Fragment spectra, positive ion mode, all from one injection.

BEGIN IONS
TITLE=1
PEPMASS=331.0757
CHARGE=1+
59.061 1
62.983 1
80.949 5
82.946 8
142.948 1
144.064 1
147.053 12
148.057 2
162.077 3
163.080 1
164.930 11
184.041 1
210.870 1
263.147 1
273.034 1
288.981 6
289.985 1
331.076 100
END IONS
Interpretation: Fragments with one fitting formula: 162.077 C6H12NO4+, 59.061 C2H7N2+. No confident formula. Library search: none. Retention 45 s.

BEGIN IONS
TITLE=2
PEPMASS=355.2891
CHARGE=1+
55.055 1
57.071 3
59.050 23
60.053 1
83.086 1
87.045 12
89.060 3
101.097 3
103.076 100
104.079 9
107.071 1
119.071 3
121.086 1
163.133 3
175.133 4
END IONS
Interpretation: Likely formula C17H36O6 ([M+NH4]+, ion C17H40NO6+). The selected precursor is its M+1 isotope peak. Confidence 0.80. Retention 157 s.

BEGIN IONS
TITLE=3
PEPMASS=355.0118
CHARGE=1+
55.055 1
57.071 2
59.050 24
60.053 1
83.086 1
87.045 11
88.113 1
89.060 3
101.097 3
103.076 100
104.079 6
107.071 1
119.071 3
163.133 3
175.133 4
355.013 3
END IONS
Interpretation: Fragments with one fitting formula: 103.076 C5H11O2+, 87.045 C4H7O2+. Tentative formulas, best first: C14H11O9S+ (52% of fragment height). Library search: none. Retention 39 s.

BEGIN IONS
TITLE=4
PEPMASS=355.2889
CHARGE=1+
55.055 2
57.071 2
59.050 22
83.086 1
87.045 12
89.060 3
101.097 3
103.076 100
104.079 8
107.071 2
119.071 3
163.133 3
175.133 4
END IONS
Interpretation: Likely formula C17H36O6 ([M+NH4]+, ion C17H40NO6+). The selected precursor is its M+1 isotope peak. Confidence 0.84. Retention 549 s.

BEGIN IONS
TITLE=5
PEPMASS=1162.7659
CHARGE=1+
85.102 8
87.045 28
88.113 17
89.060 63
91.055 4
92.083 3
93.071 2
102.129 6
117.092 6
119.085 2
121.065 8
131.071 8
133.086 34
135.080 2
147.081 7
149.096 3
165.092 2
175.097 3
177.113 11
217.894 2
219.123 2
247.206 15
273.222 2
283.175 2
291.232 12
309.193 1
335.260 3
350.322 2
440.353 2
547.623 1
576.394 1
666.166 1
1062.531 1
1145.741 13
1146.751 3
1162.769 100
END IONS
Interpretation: Losses from the precursor: NH3 to 1145.741. Fragments with one fitting formula: 133.086 C6H13O3+, 131.071 C6H11O3+, 121.065 C8H9O+, 117.092 C6H13O2+, 102.129 C6H16N+, 91.055 C7H7+, 89.060 C4H9O2+, 88.113 C5H14N+, 87.045 C4H7O2+, 85.102 C6H13+. No confident formula. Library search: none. Retention 74 s.

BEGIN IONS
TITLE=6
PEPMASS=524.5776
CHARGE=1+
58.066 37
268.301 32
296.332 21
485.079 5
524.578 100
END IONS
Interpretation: Best ion formula, uncertain: C35H74NO+. Confidence 0.89. Retention 630 s.
Fragment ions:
- m/z 58.066 C3H8N+
- m/z 268.301 C18H38N+
- m/z 296.332 C20H42N+
- m/z 524.578 precursor
Candidates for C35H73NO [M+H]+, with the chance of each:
- 3-dotriacontoxypropan-1-amine, CCCCCCCCCCCCCCCCCCCCCCCCCCCCCCCCOCCCN 8%
- N-heptadecyl-N-octadecylhydroxylamine, CCCCCCCCCCCCCCCCCCN(O)CCCCCCCCCCCCCCCCC 3%
- something else 89%

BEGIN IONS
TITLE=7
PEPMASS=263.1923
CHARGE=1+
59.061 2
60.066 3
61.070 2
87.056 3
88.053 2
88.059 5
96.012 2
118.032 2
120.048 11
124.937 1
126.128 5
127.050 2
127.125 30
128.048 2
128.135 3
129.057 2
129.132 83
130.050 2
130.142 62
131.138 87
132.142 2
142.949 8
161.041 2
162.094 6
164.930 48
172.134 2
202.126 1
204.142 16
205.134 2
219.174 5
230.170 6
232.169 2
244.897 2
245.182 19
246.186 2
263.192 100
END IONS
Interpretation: Losses from the precursor: H2O to 245.182. Fragments with one fitting formula: 126.128 C8H16N+. No confident formula. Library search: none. Retention 52 s.

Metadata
Organism or sample type: Homo sapiens
Study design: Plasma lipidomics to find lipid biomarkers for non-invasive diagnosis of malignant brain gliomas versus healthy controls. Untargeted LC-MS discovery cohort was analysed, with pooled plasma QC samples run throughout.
Sample metadata: material: plasma; extract: chloroform/methanol (2:1); method: positive mode (ESI+)
Dataset: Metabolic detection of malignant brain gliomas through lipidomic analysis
